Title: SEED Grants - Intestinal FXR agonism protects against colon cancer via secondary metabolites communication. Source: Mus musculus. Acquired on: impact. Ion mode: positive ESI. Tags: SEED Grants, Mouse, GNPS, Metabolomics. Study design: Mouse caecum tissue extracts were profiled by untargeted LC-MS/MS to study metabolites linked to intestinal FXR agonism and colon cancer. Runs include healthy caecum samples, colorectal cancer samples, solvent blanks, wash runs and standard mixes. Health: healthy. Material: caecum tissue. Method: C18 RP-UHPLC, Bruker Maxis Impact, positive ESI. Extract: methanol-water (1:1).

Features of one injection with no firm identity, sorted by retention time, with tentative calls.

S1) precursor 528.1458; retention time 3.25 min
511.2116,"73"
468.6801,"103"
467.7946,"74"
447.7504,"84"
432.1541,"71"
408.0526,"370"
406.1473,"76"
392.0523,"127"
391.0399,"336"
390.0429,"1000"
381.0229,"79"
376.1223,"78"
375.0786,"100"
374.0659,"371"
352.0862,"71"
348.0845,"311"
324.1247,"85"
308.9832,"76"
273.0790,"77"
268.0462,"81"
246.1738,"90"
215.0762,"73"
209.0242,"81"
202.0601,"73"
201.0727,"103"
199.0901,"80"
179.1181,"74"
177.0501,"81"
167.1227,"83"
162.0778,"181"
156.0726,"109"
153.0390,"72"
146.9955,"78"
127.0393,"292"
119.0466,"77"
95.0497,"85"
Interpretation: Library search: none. No confident formula. Neutral losses: C6H12O6 to 348.0845. Small ions: 162.0778 C7H8N5+, 127.0393 C6H7O3+, 95.0497 C6H7O+.

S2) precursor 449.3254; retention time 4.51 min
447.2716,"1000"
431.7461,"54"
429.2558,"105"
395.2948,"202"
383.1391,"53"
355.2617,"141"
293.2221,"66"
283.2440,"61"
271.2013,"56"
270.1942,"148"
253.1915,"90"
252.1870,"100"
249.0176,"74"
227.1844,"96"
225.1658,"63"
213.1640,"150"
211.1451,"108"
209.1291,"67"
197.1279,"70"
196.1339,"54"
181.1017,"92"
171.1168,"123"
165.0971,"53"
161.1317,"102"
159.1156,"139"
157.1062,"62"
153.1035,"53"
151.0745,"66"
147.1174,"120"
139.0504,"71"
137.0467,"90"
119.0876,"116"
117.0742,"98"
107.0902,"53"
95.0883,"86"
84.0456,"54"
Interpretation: Tentative composition C27H45O5+. Some main peaks are unassigned, so the spectrum may be mixed.

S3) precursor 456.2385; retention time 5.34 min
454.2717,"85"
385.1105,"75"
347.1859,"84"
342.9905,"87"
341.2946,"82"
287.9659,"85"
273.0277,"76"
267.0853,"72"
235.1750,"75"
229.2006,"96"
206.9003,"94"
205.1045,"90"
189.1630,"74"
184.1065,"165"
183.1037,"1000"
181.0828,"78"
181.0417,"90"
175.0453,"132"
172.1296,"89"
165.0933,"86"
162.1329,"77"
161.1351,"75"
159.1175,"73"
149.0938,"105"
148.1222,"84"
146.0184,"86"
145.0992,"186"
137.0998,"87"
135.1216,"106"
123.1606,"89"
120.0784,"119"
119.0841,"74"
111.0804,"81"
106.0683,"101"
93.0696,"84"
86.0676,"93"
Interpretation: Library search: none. No confident formula. Small ions: 111.0804 C7H11O+, 93.0696 C7H9+.

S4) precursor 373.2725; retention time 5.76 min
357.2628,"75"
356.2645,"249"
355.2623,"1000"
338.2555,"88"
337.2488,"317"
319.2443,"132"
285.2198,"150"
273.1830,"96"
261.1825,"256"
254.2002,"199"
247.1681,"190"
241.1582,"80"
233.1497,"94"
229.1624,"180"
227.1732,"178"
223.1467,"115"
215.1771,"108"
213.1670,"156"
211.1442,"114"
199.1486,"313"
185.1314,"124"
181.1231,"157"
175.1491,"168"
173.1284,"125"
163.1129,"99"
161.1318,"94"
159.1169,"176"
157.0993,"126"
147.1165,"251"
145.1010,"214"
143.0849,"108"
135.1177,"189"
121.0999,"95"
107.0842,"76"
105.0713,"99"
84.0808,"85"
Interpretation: Ion formula C24H37O3+; adduct and structure open.

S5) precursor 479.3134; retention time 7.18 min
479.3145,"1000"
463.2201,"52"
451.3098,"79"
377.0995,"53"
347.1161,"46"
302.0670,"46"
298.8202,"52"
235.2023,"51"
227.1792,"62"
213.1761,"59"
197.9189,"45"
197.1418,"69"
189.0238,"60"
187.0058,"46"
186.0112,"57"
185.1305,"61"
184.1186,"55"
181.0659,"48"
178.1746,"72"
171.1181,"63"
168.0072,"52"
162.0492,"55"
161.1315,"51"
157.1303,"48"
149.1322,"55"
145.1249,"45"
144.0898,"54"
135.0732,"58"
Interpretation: Tentative composition C29H44NaO4+. This ion alone may not settle the call.
